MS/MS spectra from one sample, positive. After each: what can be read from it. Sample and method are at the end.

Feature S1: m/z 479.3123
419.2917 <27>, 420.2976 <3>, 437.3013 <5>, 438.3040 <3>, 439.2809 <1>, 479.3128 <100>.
C29H44NaO4+; most likely C29H44O4 as [M+Na]+. No structure assigned. Class: Steroids and steroid derivatives. Estimated probability 0.71. RT = 334 s.
Possible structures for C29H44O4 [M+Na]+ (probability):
  CC(=O)OC1CCC2(C)C(=CCC3C2CCC2(C)C3CC(=O)C2C(C)C(=O)CCC(C)C)C1 0.05
  Diosgenin acetate, CC(=O)OC1CCC2(C)C(=CCC3C2CCC2(C)C3CC3OC4(CCC(C)CO4)C(C)C32)C1 0.04
  CC(=O)OC1CC2C(CCC3=CC(=O)CCC32C)C2CCC(C(C)CCC(=O)C(C)C)C12C 0.03
  not listed 0.88
Assigned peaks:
  419.2917 = C27H40NaO2+
  437.3013 = C27H42NaO3+
  439.2809 = C26H40NaO4+
  479.3128 = C29H44NaO4+ (precursor)

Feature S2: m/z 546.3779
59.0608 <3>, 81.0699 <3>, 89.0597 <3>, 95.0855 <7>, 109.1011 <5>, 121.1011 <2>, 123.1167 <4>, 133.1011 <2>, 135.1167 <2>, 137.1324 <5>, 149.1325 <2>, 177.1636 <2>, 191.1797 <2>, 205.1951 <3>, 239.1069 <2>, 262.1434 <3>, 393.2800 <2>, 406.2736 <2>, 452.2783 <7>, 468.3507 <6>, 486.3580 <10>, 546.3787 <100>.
Tentative composition C32H52NO6+. A better scan would help confirm this. Estimated probability 0.80. RT = 288 s.
Assigned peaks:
  81.0699 = C6H9+
  95.0855 = C7H11+
  109.1011 = C8H13+
  121.1011 = C9H13+
  123.1167 = C9H15+
  133.1011 = C10H13+
  135.1167 = C10H15+
  137.1324 = C10H17+
  149.1325 = C11H17+
  177.1636 = C13H21+
  191.1797 = C14H23+
  205.1951 = C15H25+
  239.1069 = C16H15O2+
  262.1434 = C15H20NO3+
  486.3580 = C30H48NO4+
  546.3787 = C32H52NO6+ (precursor)

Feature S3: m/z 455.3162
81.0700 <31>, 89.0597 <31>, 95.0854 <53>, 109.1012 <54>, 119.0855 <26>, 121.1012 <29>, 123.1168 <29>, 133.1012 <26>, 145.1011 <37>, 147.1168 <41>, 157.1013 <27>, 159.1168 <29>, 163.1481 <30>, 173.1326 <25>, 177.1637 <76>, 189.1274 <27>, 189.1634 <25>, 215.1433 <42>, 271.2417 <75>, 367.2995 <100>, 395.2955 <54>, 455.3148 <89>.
Tentative composition C29H43O4+. This ion alone may not settle the call. Estimated probability 0.74. RT = 288 s.
Assigned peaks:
  81.0700 = C6H9+
  95.0854 = C7H11+
  109.1012 = C8H13+
  119.0855 = C9H11+
  121.1012 = C9H13+
  123.1168 = C9H15+
  133.1012 = C10H13+
  145.1011 = C11H13+
  147.1168 = C11H15+
  157.1013 = C12H13+
  159.1168 = C12H15+
  163.1481 = C12H19+
  173.1326 = C13H17+
  177.1637 = C13H21+
  189.1274 = C13H17O+
  189.1634 = C14H21+
  215.1433 = C15H19O+
  271.2417 = C20H31+
  367.2995 = C26H39O+
  395.2955 = C27H39O2+
  455.3148 = C29H43O4+ (precursor)

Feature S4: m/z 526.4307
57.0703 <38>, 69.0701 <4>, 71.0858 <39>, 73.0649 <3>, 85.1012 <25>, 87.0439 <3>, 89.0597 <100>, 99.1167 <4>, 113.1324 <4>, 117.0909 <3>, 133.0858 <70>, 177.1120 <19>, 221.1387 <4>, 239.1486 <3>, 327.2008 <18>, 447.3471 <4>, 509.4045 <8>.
Tentatively CCCCCCCCCCCCCOCCOCCOCCOCCOCCOCCOCCO or a related isomer (C27H56O8, [M+NH4]+). Class: Organooxygen compounds. Estimated probability 0.69. RT = 296 s.
Possible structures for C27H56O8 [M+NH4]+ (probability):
  CCCCCCCCCCCCCOCCOCCOCCOCCOCCOCCOCCO 0.69
  CC(C)CCCCCCCCCCOCCOCCOCCOCCOCCOCCOCCO 0.04
  not listed 0.27
Assigned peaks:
  57.0703 = C4H9+
  71.0858 = C5H11+
  85.1012 = C6H13+
  99.1167 = C7H15+
  327.2008 = C14H31O8+
  509.4045 = C27H57O8+

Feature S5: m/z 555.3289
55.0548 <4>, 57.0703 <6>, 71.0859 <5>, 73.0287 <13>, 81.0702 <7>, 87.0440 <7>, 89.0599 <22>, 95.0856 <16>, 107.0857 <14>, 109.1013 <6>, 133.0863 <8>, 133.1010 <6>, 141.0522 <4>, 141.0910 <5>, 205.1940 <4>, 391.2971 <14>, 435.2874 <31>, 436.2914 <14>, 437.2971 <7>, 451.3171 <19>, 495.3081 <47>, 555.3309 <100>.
Tentative composition C31H48NaO7+. Estimated probability 0.74. RT = 320 s.
Assigned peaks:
  55.0548 = C4H7+
  57.0703 = C4H9+
  71.0859 = C5H11+
  73.0287 = C3H5O2+
  81.0702 = C6H9+
  87.0440 = C4H7O2+
  95.0856 = C7H11+
  107.0857 = C8H11+
  109.1013 = C8H13+
  133.1010 = C10H13+
  141.0522 = C5H10NaO3+
  141.0910 = C8H13O2+
  391.2971 = C26H40NaO+
  451.3171 = C28H44NaO3+
  495.3081 = C29H44NaO5+
  555.3309 = C31H48NaO7+ (precursor)

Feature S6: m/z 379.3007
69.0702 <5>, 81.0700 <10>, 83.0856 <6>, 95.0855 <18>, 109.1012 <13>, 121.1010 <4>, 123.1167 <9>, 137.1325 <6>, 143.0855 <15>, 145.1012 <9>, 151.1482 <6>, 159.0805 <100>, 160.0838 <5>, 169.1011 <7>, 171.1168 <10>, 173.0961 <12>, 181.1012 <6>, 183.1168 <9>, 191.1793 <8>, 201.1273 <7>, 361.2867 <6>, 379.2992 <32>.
Tentative composition C27H39O+. Estimated probability 0.79. RT = 317 s.
Assigned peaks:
  69.0702 = C5H9+
  81.0700 = C6H9+
  83.0856 = C6H11+
  95.0855 = C7H11+
  109.1012 = C8H13+
  121.1010 = C9H13+
  123.1167 = C9H15+
  137.1325 = C10H17+
  143.0855 = C11H11+
  145.1012 = C11H13+
  151.1482 = C11H19+
  159.0805 = C11H11O+
  169.1011 = C13H13+
  171.1168 = C13H15+
  173.0961 = C12H13O+
  181.1012 = C14H13+
  183.1168 = C14H15+
  191.1793 = C14H23+
  201.1273 = C14H17O+
  379.2992 = C27H39O+ (precursor)

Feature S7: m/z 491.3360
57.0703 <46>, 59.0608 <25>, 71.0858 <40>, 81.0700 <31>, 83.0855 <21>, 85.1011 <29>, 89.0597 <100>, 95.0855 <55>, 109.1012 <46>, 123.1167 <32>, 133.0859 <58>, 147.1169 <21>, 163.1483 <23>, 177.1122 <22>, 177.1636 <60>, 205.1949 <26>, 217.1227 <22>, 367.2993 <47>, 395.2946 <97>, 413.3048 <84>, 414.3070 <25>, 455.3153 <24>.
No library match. No formula scored well. Mass differences fit 2 H2O to 455.3153. Fragments with one fitting formula: 163.1483 C12H19+, 147.1169 C11H15+, 133.0859 C6H13O3+, 123.1167 C9H15+, 109.1012 C8H13+, 95.0855 C7H11+, 89.0597 C4H9O2+, 85.1011 C6H13+, 83.0855 C6H11+, 81.0700 C6H9+, 71.0858 C5H11+, 59.0608 C2H7N2+, 57.0703 C4H9+. RT = 289 s

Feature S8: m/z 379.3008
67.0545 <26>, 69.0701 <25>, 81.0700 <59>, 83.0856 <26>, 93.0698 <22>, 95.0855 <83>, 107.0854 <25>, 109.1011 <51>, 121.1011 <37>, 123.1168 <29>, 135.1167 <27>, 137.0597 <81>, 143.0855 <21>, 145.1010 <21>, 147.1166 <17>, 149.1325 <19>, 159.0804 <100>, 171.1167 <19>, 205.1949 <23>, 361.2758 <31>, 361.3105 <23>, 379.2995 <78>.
Tentative composition C27H39O+. Estimated probability 0.79. RT = 287 s.
Assigned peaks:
  67.0545 = C5H7+
  69.0701 = C5H9+
  81.0700 = C6H9+
  83.0856 = C6H11+
  93.0698 = C7H9+
  95.0855 = C7H11+
  107.0854 = C8H11+
  109.1011 = C8H13+
  121.1011 = C9H13+
  123.1168 = C9H15+
  135.1167 = C10H15+
  143.0855 = C11H11+
  145.1010 = C11H13+
  147.1166 = C11H15+
  149.1325 = C11H17+
  159.0804 = C11H11O+
  171.1167 = C13H15+
  205.1949 = C15H25+
  379.2995 = C27H39O+ (precursor)

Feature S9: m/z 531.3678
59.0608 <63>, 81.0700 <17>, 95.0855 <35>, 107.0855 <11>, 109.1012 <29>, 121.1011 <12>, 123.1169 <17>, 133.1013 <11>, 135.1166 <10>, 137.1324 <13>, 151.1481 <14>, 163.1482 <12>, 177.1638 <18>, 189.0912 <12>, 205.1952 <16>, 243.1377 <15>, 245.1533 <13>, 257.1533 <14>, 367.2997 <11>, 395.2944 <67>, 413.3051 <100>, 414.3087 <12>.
Tentatively Phyllactone A, CCC(O)CC(=O)OC1CC2C3(C)CCCC(C)(CC)C3CCC2(C)C2CC(O)C3=C(C(=O)OC3C)C12C or a related isomer (C32H50O6, [M+H]+). Estimated probability 0.51. RT = 313 s.
Possible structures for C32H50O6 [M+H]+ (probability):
  Phyllactone A, CCC(O)CC(=O)OC1CC2C3(C)CCCC(C)(CC)C3CCC2(C)C2CC(O)C3=C(C(=O)OC3C)C12C 0.18
  not listed 0.82
Assigned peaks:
  81.0700 = C6H9+
  95.0855 = C7H11+
  107.0855 = C8H11+
  109.1012 = C8H13+
  121.1011 = C9H13+
  123.1169 = C9H15+
  133.1013 = C10H13+
  135.1166 = C10H15+
  137.1324 = C10H17+
  151.1481 = C11H19+
  163.1482 = C12H19+
  177.1638 = C13H21+
  189.0912 = C12H13O2+
  205.1952 = C15H25+
  243.1377 = C16H19O2+
  245.1533 = C16H21O2+
  257.1533 = C17H21O2+
  367.2997 = C26H39O+
  395.2944 = C27H39O2+
  413.3051 = C27H41O3+

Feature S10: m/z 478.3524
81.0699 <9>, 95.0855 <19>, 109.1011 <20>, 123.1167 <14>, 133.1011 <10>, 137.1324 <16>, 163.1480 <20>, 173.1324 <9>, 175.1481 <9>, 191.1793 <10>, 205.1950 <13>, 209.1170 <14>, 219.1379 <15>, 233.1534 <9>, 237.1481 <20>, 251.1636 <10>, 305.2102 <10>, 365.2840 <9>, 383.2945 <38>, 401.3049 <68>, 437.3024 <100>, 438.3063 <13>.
C28H48NO5+; most likely C28H44O5 as [M+NH4]+. No structure assigned. Estimated probability 0.96. RT = 300 s.
Assigned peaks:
  81.0699 = C6H9+
  95.0855 = C7H11+
  109.1011 = C8H13+
  123.1167 = C9H15+
  133.1011 = C10H13+
  137.1324 = C10H17+
  163.1480 = C12H19+
  173.1324 = C13H17+
  175.1481 = C13H19+
  191.1793 = C14H23+
  205.1950 = C15H25+
  209.1170 = C12H17O3+
  219.1379 = C14H19O2+
  233.1534 = C15H21O2+
  237.1481 = C14H21O3+
  251.1636 = C15H23O3+
  305.2102 = C19H29O3+
  365.2840 = C26H37O+
  383.2945 = C26H39O2+
  401.3049 = C26H41O3+

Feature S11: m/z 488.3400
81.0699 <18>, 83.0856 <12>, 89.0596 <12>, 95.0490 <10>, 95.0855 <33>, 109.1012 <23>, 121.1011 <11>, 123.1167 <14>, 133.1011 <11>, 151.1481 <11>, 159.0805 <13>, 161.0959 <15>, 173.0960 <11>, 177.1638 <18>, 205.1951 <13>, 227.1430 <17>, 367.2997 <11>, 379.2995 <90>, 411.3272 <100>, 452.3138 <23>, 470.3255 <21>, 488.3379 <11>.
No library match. No formula scored well. Fragments with one fitting formula: 151.1481 C11H19+, 133.1011 C10H13+, 123.1167 C9H15+, 121.1011 C9H13+, 109.1012 C8H13+, 95.0855 C7H11+, 95.0490 C6H7O+, 89.0596 C4H9O2+, 83.0856 C6H11+, 81.0699 C6H9+. RT = 284 s

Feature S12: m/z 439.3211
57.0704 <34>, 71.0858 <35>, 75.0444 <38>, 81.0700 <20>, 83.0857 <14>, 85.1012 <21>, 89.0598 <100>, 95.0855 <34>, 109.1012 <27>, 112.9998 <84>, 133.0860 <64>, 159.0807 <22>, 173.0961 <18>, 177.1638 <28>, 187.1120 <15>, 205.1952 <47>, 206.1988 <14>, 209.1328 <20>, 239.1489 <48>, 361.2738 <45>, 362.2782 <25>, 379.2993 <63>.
Composition C29H43O3+; not identified further. A better scan would help confirm this. Estimated probability 0.91. RT = 310 s.
Assigned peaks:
  57.0704 = C4H9+
  71.0858 = C5H11+
  75.0444 = C3H7O2+
  81.0700 = C6H9+
  83.0857 = C6H11+
  85.1012 = C6H13+
  95.0855 = C7H11+
  109.1012 = C8H13+
  159.0807 = C11H11O+
  173.0961 = C12H13O+
  177.1638 = C13H21+
  187.1120 = C13H15O+
  205.1952 = C15H25+
  209.1328 = C16H17+
  361.2738 = C23H37O3+
  379.2993 = C27H39O+

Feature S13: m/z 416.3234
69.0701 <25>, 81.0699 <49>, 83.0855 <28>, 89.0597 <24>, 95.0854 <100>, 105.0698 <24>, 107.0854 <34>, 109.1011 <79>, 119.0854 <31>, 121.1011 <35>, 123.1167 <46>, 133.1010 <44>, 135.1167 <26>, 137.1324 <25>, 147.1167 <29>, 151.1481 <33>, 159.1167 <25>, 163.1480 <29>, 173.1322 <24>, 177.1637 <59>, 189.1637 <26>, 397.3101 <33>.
Tentative composition C27H43O3+. The selected precursor is its M+1 isotope peak. Estimated probability 0.63. RT = 304 s

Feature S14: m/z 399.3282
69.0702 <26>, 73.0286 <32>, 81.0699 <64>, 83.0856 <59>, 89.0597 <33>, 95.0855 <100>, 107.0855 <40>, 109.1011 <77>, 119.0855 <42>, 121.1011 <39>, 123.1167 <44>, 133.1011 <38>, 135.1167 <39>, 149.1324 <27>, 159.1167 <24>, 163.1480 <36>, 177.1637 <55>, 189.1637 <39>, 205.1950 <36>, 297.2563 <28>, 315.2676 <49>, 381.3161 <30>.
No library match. No formula scored well. Fragments with one fitting formula: 163.1480 C12H19+, 159.1167 C12H15+, 149.1324 C11H17+, 135.1167 C10H15+, 133.1011 C10H13+, 123.1167 C9H15+, 121.1011 C9H13+, 119.0855 C9H11+, 109.1011 C8H13+, 107.0855 C8H11+, 95.0855 C7H11+, 89.0597 C4H9O2+, 83.0856 C6H11+, 81.0699 C6H9+, 73.0286 C3H5O2+, 69.0702 C5H9+. RT = 303 s

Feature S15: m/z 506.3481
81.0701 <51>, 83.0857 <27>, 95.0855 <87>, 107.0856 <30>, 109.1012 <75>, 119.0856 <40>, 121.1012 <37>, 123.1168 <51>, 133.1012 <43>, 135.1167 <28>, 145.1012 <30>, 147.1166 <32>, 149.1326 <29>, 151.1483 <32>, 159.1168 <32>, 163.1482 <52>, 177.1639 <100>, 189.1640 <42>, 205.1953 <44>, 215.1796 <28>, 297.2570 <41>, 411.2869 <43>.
C29H48NO6+; most likely C29H44O6 as [M+NH4]+. No structure assigned. Estimated probability 0.85. RT = 312 s.
Assigned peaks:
  81.0701 = C6H9+
  83.0857 = C6H11+
  95.0855 = C7H11+
  107.0856 = C8H11+
  109.1012 = C8H13+
  119.0856 = C9H11+
  121.1012 = C9H13+
  123.1168 = C9H15+
  133.1012 = C10H13+
  135.1167 = C10H15+
  145.1012 = C11H13+
  147.1166 = C11H15+
  149.1326 = C11H17+
  151.1483 = C11H19+
  159.1168 = C12H15+
  163.1482 = C12H19+
  177.1639 = C13H21+
  189.1640 = C14H21+
  205.1953 = C15H25+
  215.1796 = C16H23+
  297.2570 = C22H33+

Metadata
Source given for the study: environmental samples
Instrument: Q Exactive
Preparation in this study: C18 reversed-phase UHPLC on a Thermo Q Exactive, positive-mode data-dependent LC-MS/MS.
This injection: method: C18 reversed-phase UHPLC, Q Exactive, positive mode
Data set: EMP 500 Metabolomics
